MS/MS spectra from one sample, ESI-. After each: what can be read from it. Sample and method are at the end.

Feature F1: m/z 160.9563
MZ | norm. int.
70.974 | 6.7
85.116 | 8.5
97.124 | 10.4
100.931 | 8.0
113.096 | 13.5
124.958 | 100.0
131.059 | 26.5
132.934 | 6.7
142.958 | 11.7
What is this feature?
Tentative composition C6H3Cl2O-. A better scan would help confirm this. Some main peaks are unassigned, so the spectrum may be mixed. RT = 44.0 min Energy setting: 35.

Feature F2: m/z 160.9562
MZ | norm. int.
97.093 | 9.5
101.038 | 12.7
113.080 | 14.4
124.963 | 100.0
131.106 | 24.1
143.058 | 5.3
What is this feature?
Composition C6H3Cl2O-; not identified further. A better scan would help confirm this. Some main peaks are unassigned, so the spectrum may be mixed. RT = 44.1 min Energy setting: 35.

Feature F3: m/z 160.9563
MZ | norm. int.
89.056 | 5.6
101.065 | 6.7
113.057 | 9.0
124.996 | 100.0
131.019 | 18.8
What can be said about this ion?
Composition C6H3Cl2O-; not identified further. A better scan would help confirm this. Some main peaks are unassigned, so the spectrum may be mixed. RT = 44.1 min Energy setting: 35.

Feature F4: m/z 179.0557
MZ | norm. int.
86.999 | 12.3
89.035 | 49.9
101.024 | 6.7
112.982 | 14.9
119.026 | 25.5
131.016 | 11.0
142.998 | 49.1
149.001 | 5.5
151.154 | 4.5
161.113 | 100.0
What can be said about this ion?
Tentative composition C6H11O6-. This ion alone may not settle the call. Some main peaks are unassigned, so the spectrum may be mixed. RT = 44.0 min Energy setting: 35.

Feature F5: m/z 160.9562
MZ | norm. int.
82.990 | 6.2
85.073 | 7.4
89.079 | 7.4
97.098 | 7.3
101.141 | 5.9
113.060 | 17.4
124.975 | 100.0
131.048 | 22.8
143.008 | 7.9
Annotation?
Tentative composition C6H3Cl2O-. A better scan would help confirm this. Some main peaks are unassigned, so the spectrum may be mixed. RT = 44.4 min Energy setting: 35.

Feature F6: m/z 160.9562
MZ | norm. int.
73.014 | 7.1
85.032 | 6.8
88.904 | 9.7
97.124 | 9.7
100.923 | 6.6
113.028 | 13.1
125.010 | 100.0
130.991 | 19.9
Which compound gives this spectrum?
Composition C6H3Cl2O-; not identified further. A better scan would help confirm this. Some main peaks are unassigned, so the spectrum may be mixed. RT = 44.3 min Energy setting: 35.

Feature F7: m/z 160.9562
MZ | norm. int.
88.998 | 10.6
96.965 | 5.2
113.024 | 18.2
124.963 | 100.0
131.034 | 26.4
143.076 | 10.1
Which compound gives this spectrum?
Composition C6H3Cl2O-; not identified further. A better scan would help confirm this. Some main peaks are unassigned, so the spectrum may be mixed. RT = 44.1 min Energy setting: 35.

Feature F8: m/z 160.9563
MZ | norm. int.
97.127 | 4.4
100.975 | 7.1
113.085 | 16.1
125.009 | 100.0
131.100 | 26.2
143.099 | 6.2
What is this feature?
Composition C6H3Cl2O-; not identified further. A better scan would help confirm this. Some main peaks are unassigned, so the spectrum may be mixed. RT = 44.2 min Energy setting: 35.

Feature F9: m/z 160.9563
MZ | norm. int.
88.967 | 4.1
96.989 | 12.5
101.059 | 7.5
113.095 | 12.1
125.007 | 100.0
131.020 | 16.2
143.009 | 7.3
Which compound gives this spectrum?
Tentative composition C6H3Cl2O-. A better scan would help confirm this. Some main peaks are unassigned, so the spectrum may be mixed. RT = 44.0 min Energy setting: 35.

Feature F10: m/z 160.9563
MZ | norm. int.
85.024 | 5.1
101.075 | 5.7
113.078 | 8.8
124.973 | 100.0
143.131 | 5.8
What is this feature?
Composition C6H3Cl2O-; not identified further. A better scan would help confirm this. Some main peaks are unassigned, so the spectrum may be mixed. RT = 44.2 min Energy setting: 35.

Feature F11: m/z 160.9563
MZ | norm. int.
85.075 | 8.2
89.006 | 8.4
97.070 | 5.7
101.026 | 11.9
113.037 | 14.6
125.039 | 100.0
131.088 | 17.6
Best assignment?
Composition C6H3Cl2O-; not identified further. A better scan would help confirm this. Some main peaks are unassigned, so the spectrum may be mixed. RT = 44.3 min Energy setting: 35.

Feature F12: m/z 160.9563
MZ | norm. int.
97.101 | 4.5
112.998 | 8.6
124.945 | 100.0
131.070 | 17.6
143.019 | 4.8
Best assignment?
Tentative composition C6H3Cl2O-. A better scan would help confirm this. Some main peaks are unassigned, so the spectrum may be mixed. RT = 44.4 min Energy setting: 35.

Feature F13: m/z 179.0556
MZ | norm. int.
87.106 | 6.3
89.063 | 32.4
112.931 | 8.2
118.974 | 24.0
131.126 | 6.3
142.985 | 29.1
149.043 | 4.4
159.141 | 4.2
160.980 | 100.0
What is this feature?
Tentative composition C6H11O6-. A better scan would help confirm this. Some main peaks are unassigned, so the spectrum may be mixed. RT = 44.4 min Energy setting: 35.

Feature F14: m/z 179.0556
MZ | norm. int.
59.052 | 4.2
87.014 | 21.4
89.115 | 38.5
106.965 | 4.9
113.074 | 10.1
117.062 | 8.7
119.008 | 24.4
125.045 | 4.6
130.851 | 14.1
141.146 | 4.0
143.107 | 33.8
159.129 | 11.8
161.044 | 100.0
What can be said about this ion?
Tentative composition C6H11O6-. A better scan would help confirm this. Some main peaks are unassigned, so the spectrum may be mixed. RT = 44.5 min Energy setting: 35.

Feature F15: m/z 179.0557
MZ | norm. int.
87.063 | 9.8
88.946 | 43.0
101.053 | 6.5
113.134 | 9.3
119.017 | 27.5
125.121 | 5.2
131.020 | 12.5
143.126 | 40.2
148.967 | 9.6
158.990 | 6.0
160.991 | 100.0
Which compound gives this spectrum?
Tentative composition C6H11O6-. This ion alone may not settle the call. Some main peaks are unassigned, so the spectrum may be mixed. RT = 44.1 min Energy setting: 35.

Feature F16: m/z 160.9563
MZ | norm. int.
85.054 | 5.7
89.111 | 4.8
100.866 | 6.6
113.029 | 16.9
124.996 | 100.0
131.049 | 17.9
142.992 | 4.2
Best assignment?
Tentative composition C6H3Cl2O-. Possibly formed in the source. Some main peaks are unassigned, so the spectrum may be mixed. RT = 44.4 min Energy setting: 35.

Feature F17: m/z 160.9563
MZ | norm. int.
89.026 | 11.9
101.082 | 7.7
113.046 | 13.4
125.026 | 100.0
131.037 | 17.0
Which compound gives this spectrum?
Tentative composition C6H3Cl2O-. Possibly formed in the source. Some main peaks are unassigned, so the spectrum may be mixed. RT = 44.4 min Energy setting: 35.

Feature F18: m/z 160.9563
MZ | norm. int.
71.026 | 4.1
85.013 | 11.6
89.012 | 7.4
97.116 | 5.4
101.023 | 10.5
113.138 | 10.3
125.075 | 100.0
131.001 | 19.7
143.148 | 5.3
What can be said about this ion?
Composition C6H3Cl2O-; not identified further. A better scan would help confirm this. Some main peaks are unassigned, so the spectrum may be mixed. RT = 44.2 min Energy setting: 35.

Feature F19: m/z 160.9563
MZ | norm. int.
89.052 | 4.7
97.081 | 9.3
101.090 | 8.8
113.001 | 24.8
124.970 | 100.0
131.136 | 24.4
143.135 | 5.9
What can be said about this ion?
Composition C6H3Cl2O-; not identified further. A better scan would help confirm this. Some main peaks are unassigned, so the spectrum may be mixed. RT = 44.3 min Energy setting: 35.

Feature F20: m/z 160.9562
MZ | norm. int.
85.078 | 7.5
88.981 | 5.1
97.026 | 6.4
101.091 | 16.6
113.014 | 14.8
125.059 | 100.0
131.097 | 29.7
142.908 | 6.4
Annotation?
Tentative composition C6H3Cl2O-. A better scan would help confirm this. Some main peaks are unassigned, so the spectrum may be mixed. RT = 44.5 min Energy setting: 35.

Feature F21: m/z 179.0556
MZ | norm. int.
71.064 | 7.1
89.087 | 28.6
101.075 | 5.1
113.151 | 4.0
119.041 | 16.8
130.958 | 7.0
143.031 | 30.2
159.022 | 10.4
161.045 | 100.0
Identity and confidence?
Tentative composition C6H11O6-. RT = 44.1 min Energy setting: 35.
Peaks: 161.045 = C6H9O5- loss of H2O
Candidates for C6H12O6 [M-H]-, with the chance of each: 2-deoxy-gluconic acid, O=C(O)CC(O)C(O)C(O)CO: 0.08; cyclohexane-1,1,3,3,5,5-hexol, OC1(O)CC(O)(O)CC(O)(O)C1: 0.04; cyclohexane-1,1,2,2,3,3-hexol, OC1(O)CCCC(O)(O)C1(O)O (in silico): 0.04; other: 0.84

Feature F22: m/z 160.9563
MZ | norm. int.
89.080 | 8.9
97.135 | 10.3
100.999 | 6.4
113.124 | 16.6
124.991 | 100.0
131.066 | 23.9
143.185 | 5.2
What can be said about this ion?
Composition C6H3Cl2O-; not identified further. A better scan would help confirm this. Some main peaks are unassigned, so the spectrum may be mixed. RT = 44.1 min Energy setting: 35.

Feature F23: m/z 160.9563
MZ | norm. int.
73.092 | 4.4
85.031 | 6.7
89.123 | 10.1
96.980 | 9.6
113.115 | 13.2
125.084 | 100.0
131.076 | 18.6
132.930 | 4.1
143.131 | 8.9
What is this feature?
Tentative composition C6H3Cl2O-. A better scan would help confirm this. Some main peaks are unassigned, so the spectrum may be mixed. RT = 44.0 min Energy setting: 35.

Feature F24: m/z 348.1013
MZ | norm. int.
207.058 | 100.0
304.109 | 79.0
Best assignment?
[M-H]- of C16H19N3O4S; a weak lead is Ampicillin, CC1(C)SC2C(NC(=O)C(N)c3ccccc3)C(=O)N2C1C(=O)O or something close to it. A better scan would help confirm this. RT = 44.0 min Energy setting: 35.
Peaks: 207.058 = C13H7N2O-
Candidates for C16H19N3O4S [M-H]-, with the chance of each: Ampicillin, CC1(C)SC2C(NC(=O)C(N)c3ccccc3)C(=O)N2C1C(=O)O: 0.56; CC1(C)SC2CN(NC(=O)Cc3ccccc3)C(=O)N2C1C(=O)O: 0.06; Penicillin T, CC1(C)SC2C(NC(=O)Cc3ccc(N)cc3)C(=O)N2C1C(=O)O: 0.06; cephradine, CC1=C(C(=O)O)N2C(=O)C(NC(=O)C(N)C3=CCC=CC3)C2SC1: 0.04; other: 0.28

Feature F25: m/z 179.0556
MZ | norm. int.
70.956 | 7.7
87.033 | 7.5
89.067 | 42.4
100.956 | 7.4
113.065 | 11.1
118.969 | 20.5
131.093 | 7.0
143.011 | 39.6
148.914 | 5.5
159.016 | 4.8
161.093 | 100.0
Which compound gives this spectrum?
Tentative composition C6H11O6-. This ion alone may not settle the call. Some main peaks are unassigned, so the spectrum may be mixed. RT = 44.1 min Energy setting: 35.

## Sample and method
Listed for the study as a whole: Jatropha curcas, blank sample
Mass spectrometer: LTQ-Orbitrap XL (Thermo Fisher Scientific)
Run details: isolate: KDRI2022_SE15_JC0003; tissue: fruit; organism: Jatropha curcas; dev stage: stage 3
Data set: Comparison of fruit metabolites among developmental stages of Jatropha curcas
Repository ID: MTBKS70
